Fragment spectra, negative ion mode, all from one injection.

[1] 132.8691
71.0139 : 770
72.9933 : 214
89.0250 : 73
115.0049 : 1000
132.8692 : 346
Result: No formula scored well. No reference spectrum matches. The spectrum may be mixed. Retention time: 10.3 min. Collision energy 53.

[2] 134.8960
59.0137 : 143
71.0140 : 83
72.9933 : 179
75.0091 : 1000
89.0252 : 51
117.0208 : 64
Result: No formula scored well. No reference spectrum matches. The spectrum may be mixed. Retention time: 10.5 min. Collision energy 53.

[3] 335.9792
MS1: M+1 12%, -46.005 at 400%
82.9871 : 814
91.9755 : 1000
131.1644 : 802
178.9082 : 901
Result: Reads as inorganic or metal-containing ion. Retention time: 10.5 min. Collision energy 53.

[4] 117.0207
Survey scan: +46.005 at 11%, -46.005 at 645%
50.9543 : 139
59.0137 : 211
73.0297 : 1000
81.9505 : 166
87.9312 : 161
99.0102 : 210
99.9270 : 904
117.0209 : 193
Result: Mass differences fit H2O to 99.0102. No formula scored well. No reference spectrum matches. Retention time: 10.3 min. Collision energy 53.

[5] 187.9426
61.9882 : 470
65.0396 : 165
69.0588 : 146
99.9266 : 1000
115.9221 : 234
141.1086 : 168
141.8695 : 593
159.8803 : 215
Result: Reads as inorganic or metal-containing ion. Retention time: 10.4 min. Collision energy 53.

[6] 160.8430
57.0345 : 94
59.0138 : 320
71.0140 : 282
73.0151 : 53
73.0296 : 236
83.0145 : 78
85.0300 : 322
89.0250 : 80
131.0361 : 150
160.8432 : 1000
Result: No formula scored well. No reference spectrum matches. The spectrum may be mixed. Retention time: 10.3 min. Collision energy 53.

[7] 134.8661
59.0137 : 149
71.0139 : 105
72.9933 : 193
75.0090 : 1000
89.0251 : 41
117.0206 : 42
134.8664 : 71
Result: No formula scored well. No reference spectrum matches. The spectrum may be mixed. Retention time: 10.4 min. Collision energy 53.

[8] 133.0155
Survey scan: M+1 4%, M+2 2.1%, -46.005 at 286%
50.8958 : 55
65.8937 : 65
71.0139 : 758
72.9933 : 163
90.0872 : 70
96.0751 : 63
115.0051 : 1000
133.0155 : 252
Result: Mass differences fit H2O to 115.0051. No formula scored well. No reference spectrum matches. Retention time: 10.5 min. Collision energy 53.

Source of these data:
Species: Rattus norvegicus
MS platform: Thermo Q Exactive Orbitrap
Preparation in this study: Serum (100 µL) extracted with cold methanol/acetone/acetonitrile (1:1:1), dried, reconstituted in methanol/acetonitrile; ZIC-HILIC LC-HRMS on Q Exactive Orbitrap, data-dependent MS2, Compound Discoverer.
Material: serum
Health: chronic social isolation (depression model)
Time: 3 weeks treatment
Treatment: vehicle (saline)
This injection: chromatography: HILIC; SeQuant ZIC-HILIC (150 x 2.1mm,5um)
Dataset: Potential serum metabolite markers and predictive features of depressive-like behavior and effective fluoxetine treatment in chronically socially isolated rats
